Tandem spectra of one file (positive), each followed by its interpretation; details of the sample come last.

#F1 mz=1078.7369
S (> 25 %): 86.096 [C5H12N+] | M (5–25 %): 84.044 [C4H6NO+], 102.055 [C4H8NO2+], 154.159 [C10H20N+], 183.113 [C9H15N2O2+], 199.180 [C11H23N2O+], 201.123 [C9H17N2O3+], 227.175 [C12H23N2O2+], 229.118, 245.186 [C12H25N2O3+], 296.197 [C15H26N3O3+], 342.203, 380.280, 398.290, 409.281, 455.286, 493.363, 511.374, 624.459, 699.466 | W (≤ 5 %): 130.050 [C5H8NO3+], 132.102, 170.118 [C9H16NO2+], 268.263 [C17H34NO+], 283.202 [C15H27N2O3+], 360.213, 568.371, 606.447
Tentatively pumilacidin C, CCC(C)C1NC(=O)C(CC(C)C)NC(=O)C(CC(=O)O)NC(=O)C(CC(C)C)NC(=O)C(CC(C)C)NC(=O)C(CC(C)C)NC(=O)C(CCC(=O)O)NC(=O)CC(CCCCCCCCCCCC(C)C)OC1=O or a related isomer (C56H99N7O13, [M+H]+). Class: Peptidomimetics. (p = 0.51). RT = 9.7 min.
Chance of each structure for C56H99N7O13 [M+H]+: pumilacidin C, CCC(C)C1NC(=O)C(CC(C)C)NC(=O)C(CC(=O)O)NC(=O)C(CC(C)C)NC(=O)C(CC(C)C)NC(=O)C(CC(C)C)NC(=O)C(CCC(=O)O)NC(=O)CC(CCCCCCCCCCCC(C)C)OC1=O (0.29); other (0.71)

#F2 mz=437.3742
S (> 25 %): 86.096 [C5H12N+] | M (5–25 %): 57.070 [C4H9+], 67.054 [C5H7+], 69.070 [C5H9+], 70.065 [C4H8N+], 81.070 [C6H9+], 83.086 [C6H11+], 86.060 [C4H8NO+], 95.086 [C7H11+], 109.101 [C8H13+], 121.101, 123.117 [C9H15+] | W (≤ 5 %): 55.055 [C4H7+], 71.086, 93.070 [C7H9+], 97.101 [C7H13+], 107.086 [C8H11+], 135.117 [C10H15+]
Tentative composition C26H49N2O3+. (p = 0.62). RT = 8.9 min

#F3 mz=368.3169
S (> 25 %): 60.045 [C2H6NO+], 69.070 [C5H9+], 308.296 [C20H38NO+], 326.307 [C20H40NO2+], 368.317 [C22H42NO3+ precursor] | M (5–25 %): 55.055 [C4H7+], 57.070 [C4H9+], 67.054 [C5H7+], 81.070 [C6H9+], 83.086 [C6H11+], 95.086 [C7H11+], 97.102 [C7H13+], 109.101 [C8H13+], 111.117 [C8H15+], 114.128 [C7H16N+], 121.101, 210.186 [C13H24NO+], 291.269 [C20H35O+], 350.312 | W (≤ 5 %): 71.086 [C5H11+], 93.070 [C7H9+], 107.086 [C8H11+], 123.117 [C9H15+], 133.102 [C10H13+], 135.117 [C10H15+], 137.133 [C10H17+], 228.197 [C13H26NO2+], 327.079
Tentative composition C22H42NO3+. (p = 0.81). RT = 7.7 min

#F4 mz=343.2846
S (> 25 %): 55.055 [C4H7+], 57.070 [C4H9+], 67.054 [C5H7+], 69.070 [C5H9+], 71.086 [C5H11+], 81.070 [C6H9+], 83.085 [C6H11+], 95.086 [C7H11+], 97.065 [C6H9O+], 97.101 [C7H13+], 107.086 [C8H11+], 109.101 [C8H13+], 121.101, 135.117 [C10H15+], 149.133 [C11H17+], 233.226 [C17H29+], 251.237 [C17H31O+], 329.269 [C19H37O4+] | M (5–25 %): 76.076, 79.054 [C6H7+], 93.070 [C7H9+], 111.080 [C7H11O+], 111.117 [C8H15+], 123.117 [C9H15+], 137.133 [C10H17+], 163.148 [C12H19+], 261.220 [C18H29O+], 279.231 [C18H31O2+]
Likely formula C20H38O4 ([M+H]+, ion C20H39O4+). (p = 0.72). RT = 8.7 min

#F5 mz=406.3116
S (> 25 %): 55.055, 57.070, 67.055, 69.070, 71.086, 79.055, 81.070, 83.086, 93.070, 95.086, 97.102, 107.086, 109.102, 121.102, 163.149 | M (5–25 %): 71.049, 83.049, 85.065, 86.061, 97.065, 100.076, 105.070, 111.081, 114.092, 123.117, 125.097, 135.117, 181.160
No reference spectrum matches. Formula candidates: C28H40NO+ (score 0.86, explains 100%). Top candidate: [M+H]+ of C28H39NO. Under C28H40NO+: assigned ions: 181.160 C12H21O+, 163.149 C12H19+, 135.117 C10H15+, 125.097 C8H13O+, 123.117 C9H15+, 114.092 C6H12NO+, 111.081 C7H11O+, 109.102 C8H13+, 107.086 C8H11+, 105.070 C8H9+, 100.076 C5H10NO+, 97.102 C7H13+, 97.065 C6H9O+, 95.086 C7H11+, 93.070 C7H9+, 86.061 C4H8NO+, 85.065 C5H9O+, 83.086 C6H11+, 83.049 C5H7O+, 81.070 C6H9+, 79.055 C6H7+, 71.086 C5H11+, 71.049 C4H7O+, 69.070 C5H9+, 67.055 C5H7+, 57.070 C4H9+, 55.055 C4H7+. RT = 8.1 min

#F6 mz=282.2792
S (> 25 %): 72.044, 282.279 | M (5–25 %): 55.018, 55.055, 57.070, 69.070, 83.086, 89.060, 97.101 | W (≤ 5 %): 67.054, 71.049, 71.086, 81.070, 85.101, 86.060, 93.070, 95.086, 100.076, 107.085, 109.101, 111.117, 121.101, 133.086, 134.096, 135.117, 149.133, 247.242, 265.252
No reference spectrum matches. No formula scored well. Small ions: 111.117 C8H15+, 109.101 C8H13+, 97.101 C7H13+, 95.086 C7H11+, 85.101 C6H13+, 83.086 C6H11+, 81.070 C6H9+, 72.044 C3H6NO+, 71.086 C5H11+, 69.070 C5H9+, 67.054 C5H7+, 57.070 C4H9+, 55.055 C4H7+, 55.018 C3H3O+. RT = 8.5 min

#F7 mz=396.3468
S (> 25 %): 104.071 [C4H10NO2+], 118.086 [C5H12NO2+] | M (5–25 %): 55.055 [C4H7+], 57.070 [C4H9+], 67.054 [C5H7+], 69.070 [C5H9+], 71.086 [C5H11+], 81.070 [C6H9+], 83.085 [C6H11+], 93.070 [C7H9+], 95.086 [C7H11+], 97.101 [C7H13+], 107.086 [C8H11+], 109.101 [C8H13+], 121.101, 123.117 [C9H15+], 135.117 [C10H15+], 322.311 [C21H40NO+], 360.335, 378.345 | W (≤ 5 %): 79.054 [C6H7+], 82.073, 85.065, 97.065, 110.105, 111.117 [C8H15+], 136.120, 347.295
Likely formula C24H45NO3 ([M+H]+, ion C24H46NO3+). (p = 0.96). RT = 9.1 min

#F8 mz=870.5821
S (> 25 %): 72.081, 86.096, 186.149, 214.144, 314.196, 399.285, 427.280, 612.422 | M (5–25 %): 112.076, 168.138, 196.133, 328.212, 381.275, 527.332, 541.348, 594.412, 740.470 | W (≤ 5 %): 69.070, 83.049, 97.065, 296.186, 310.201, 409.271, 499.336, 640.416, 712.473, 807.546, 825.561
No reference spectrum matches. No formula scored well. Small ions: 86.096 C5H12N+, 72.081 C4H10N+. RT = 9.7 min

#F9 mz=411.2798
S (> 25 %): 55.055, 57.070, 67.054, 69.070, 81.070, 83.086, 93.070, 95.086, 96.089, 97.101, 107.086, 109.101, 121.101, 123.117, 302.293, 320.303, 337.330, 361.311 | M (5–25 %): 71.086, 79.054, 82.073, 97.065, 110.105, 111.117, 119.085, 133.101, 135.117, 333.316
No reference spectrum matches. Formula candidates: C29H35N2+ (score 0.29, explains 76%). Small ions: 135.117 C10H15+, 133.101 C10H13+, 123.117 C9H15+, 119.085 C9H11+, 111.117 C8H15+, 109.101 C8H13+, 107.086 C8H11+, 97.101 C7H13+, 95.086 C7H11+, 93.070 C7H9+, 83.086 C6H11+, 81.070 C6H9+, 79.054 C6H7+, 71.086 C5H11+, 69.070 C5H9+, 67.054 C5H7+, 57.070 C4H9+, 55.055 C4H7+. RT = 9.2 min

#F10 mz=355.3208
S (> 25 %): 55.055 [C4H7+], 57.070 [C4H9+], 67.054 [C5H7+], 69.070 [C5H9+], 71.086 [C5H11+], 81.070 [C6H9+], 83.086 [C6H11+], 95.086 [C7H11+], 97.101 [C7H13+], 109.101 [C8H13+], 111.117 [C8H15+], 123.117 [C9H15+] | M (5–25 %): 57.034 [C3H5O+], 71.049 [C4H7O+], 85.065 [C5H9O+], 85.101 [C6H13+], 91.058, 93.070 [C7H9+], 99.081 [C6H11O+], 107.085 [C8H11+], 121.101, 125.133 [C9H17+], 135.117 [C10H15+], 137.133 [C10H17+], 149.133 [C11H17+], 277.289 [C20H37+], 287.273 [C21H35+], 305.283 [C21H37O+]
Likely formula C22H42O3 ([M+H]+, ion C22H43O3+). (p = 0.88). RT = 9.2 min

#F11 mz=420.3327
S (> 25 %): 171.139 [C10H19O2+] | M (5–25 %): 57.070 [C4H9+] | W (≤ 5 %): 73.029 [C3H5O2+], 335.270
[M+NH4]+ of C22H42O6, probably Triethylene glycol bis(2-ethylhexanoate), CCCCC(CC)C(=O)OCCOCCOCCOC(=O)C(CC)CCCC. (p = 0.85). RT = 7.9 min.
Chance of each structure for C22H42O6 [M+NH4]+: Triethylene glycol bis(2-ethylhexanoate), CCCCC(CC)C(=O)OCCOCCOCCOC(=O)C(CC)CCCC (0.85); other (0.15)

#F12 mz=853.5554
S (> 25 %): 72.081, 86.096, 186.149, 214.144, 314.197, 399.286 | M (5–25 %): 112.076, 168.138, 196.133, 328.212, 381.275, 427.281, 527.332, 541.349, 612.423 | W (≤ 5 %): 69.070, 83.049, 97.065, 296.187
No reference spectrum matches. No formula scored well. Small ions: 86.096 C5H12N+, 72.081 C4H10N+. Commonly read as 86.096 (leucine or isoleucine immonium), though other structures fit. RT = 9.7 min

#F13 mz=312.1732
S (> 25 %): 185.024 [C8H8ClNO2+•], 200.047 [C9H11ClNO2+], 312.173 [C17H27ClNO2+ precursor] | W (≤ 5 %): 57.070, 69.070
Tentative composition C17H27ClNO2+. (p = 0.52). RT = 8.2 min.
Chance of each structure for C17H26ClNO2 [M+H]+: 2-ethylhexyl 2-chloro-6-propan-2-ylpyridine-4-carboxylate, CCCCC(CC)COC(=O)c1cc(Cl)nc(C(C)C)c1 (0.19); octyl 2-chloro-6-propan-2-ylpyridine-4-carboxylate, CCCCCCCCOC(=O)c1cc(Cl)nc(C(C)C)c1 (0.14); 2-ethylhexyl 3-chloro-4-(dimethylamino)benzoate, CCCCC(CC)COC(=O)c1ccc(N(C)C)c(Cl)c1 (0.09); octan-2-yl 2-chloro-6-propan-2-ylpyridine-4-carboxylate, CCCCCCC(C)OC(=O)c1cc(Cl)nc(C(C)C)c1 (0.05); other (0.53)

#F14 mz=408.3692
S (> 25 %): 57.070 [C4H9+], 71.086 [C5H11+], 89.060, 133.086 | M (5–25 %): 69.070 [C5H9+], 83.086 [C6H11+], 85.101 [C6H13+], 107.071 [C4H11O3+], 151.097 [C6H15O4+], 177.112, 195.123 [C8H19O5+], 391.343 [C22H47O5+] | W (≤ 5 %): 55.054, 73.065 [C4H9O+], 81.070, 95.086, 97.102 [C7H13+], 130.087
Tentatively 2-[2-[2-(2-tetradecoxyethoxy)ethoxy]ethoxy]ethanol, CCCCCCCCCCCCCCOCCOCCOCCOCCO or a related isomer (C22H46O5, [M+NH4]+). (p = 0.59). RT = 8.0 min.
Chance of each structure for C22H46O5 [M+NH4]+: 2-[2-[2-(2-tetradecoxyethoxy)ethoxy]ethoxy]ethanol, CCCCCCCCCCCCCCOCCOCCOCCOCCO (0.59); other (0.41)

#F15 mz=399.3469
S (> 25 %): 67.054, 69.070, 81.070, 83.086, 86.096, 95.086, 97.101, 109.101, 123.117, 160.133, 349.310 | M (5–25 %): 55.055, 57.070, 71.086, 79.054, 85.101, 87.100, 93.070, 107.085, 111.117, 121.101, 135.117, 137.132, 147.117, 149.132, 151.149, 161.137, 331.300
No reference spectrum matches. No formula scored well. Small ions: 160.133 C8H18NO2+, 151.149 C11H19+, 149.132 C11H17+, 147.117 C11H15+, 137.132 C10H17+, 135.117 C10H15+, 123.117 C9H15+, 111.117 C8H15+, 109.101 C8H13+, 107.085 C8H11+, 97.101 C7H13+, 95.086 C7H11+, 93.070 C7H9+, 86.096 C5H12N+, 85.101 C6H13+, 83.086 C6H11+, 81.070 C6H9+, 79.054 C6H7+, 71.086 C5H11+, 69.070 C5H9+, 67.054 C5H7+, 57.070 C4H9+, 55.055 C4H7+. Commonly read as 86.096 (leucine or isoleucine immonium), though other structures fit. RT = 9.2 min

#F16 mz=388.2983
S (> 25 %): 55.055 [C4H7+], 57.070 [C4H9+], 67.054 [C5H7+], 69.070 [C5H9+], 71.086 [C5H11+], 81.070 [C6H9+], 83.086 [C6H11+], 95.086 [C7H11+], 97.101 [C7H13+], 109.101 [C8H13+], 123.117 [C9H15+], 335.295 | M (5–25 %): 79.054 [C6H7+], 93.070 [C7H9+], 107.086 [C8H11+], 111.117 [C8H15+], 121.101, 135.117 [C10H15+], 137.133 [C10H17+], 141.128 [C9H17O+], 147.117 [C11H15+], 149.133 [C11H17+], 151.148 [C11H19+], 163.149 [C12H19+], 289.289 [C21H37+], 299.275, 307.300 [C21H39O+], 317.285
Tentative composition C22H43ClNO2+. (p = 0.56). RT = 8.2 min

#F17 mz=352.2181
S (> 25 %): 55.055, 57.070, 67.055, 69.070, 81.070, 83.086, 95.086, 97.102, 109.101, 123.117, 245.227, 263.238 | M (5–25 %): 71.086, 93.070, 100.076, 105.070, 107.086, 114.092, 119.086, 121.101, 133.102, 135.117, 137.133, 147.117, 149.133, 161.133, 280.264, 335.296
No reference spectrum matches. No formula scored well. Small ions: 149.133 C11H17+, 147.117 C11H15+, 137.133 C10H17+, 135.117 C10H15+, 133.102 C10H13+, 123.117 C9H15+, 119.086 C9H11+, 114.092 C6H12NO+, 109.101 C8H13+, 107.086 C8H11+, 105.070 C8H9+, 100.076 C5H10NO+, 97.102 C7H13+, 95.086 C7H11+, 93.070 C7H9+, 83.086 C6H11+, 81.070 C6H9+, 71.086 C5H11+, 69.070 C5H9+, 67.055 C5H7+, 57.070 C4H9+, 55.055 C4H7+. RT = 7.8 min

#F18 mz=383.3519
S (> 25 %): 55.055 [C4H7+], 57.070 [C4H9+], 67.054 [C5H7+], 69.070 [C5H9+], 71.086 [C5H11+], 81.070 [C6H9+], 83.086 [C6H11+], 95.086 [C7H11+], 97.101 [C7H13+], 109.101 [C8H13+], 111.117 [C8H15+], 123.117 [C9H15+] | M (5–25 %): 79.054 [C6H7+], 85.065 [C5H9O+], 85.101 [C6H13+], 93.070 [C7H9+], 107.085 [C8H11+], 119.086 [C9H11+], 121.101, 125.132 [C9H17+], 127.112 [C8H15O+], 133.101 [C10H13+], 135.117 [C10H15+], 137.133 [C10H17+], 149.132 [C11H17+], 163.148 [C12H19+], 315.306 [C23H39+], 333.316 [C23H41O+]
A weak lead: FA 24:1;O, C24H46O3, [M+H]+. (p = 0.58). RT = 9.6 min

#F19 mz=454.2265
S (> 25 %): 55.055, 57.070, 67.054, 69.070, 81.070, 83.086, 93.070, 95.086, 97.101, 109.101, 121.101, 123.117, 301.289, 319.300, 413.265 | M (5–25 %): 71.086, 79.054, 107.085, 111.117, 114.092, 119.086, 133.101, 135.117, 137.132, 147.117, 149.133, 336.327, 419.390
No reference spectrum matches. Formula candidates: C23H36NO6S+ (score 0.27, explains 82%). Small ions: 149.133 C11H17+, 147.117 C11H15+, 137.132 C10H17+, 135.117 C10H15+, 133.101 C10H13+, 123.117 C9H15+, 119.086 C9H11+, 114.092 C6H12NO+, 111.117 C8H15+, 109.101 C8H13+, 107.085 C8H11+, 97.101 C7H13+, 95.086 C7H11+, 93.070 C7H9+, 83.086 C6H11+, 81.070 C6H9+, 79.054 C6H7+, 71.086 C5H11+, 69.070 C5H9+, 67.054 C5H7+, 57.070 C4H9+, 55.055 C4H7+. RT = 9.4 min

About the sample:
Source given for the study: community of organisms
Mass spectrometer: Q Exactive Plus
Preparation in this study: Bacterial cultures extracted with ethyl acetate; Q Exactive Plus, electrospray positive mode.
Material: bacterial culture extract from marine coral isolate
Extract: ethyl acetate
Method: Q Exactive Plus, positive ESI
Study: 18 Bacterial Strains 03092020
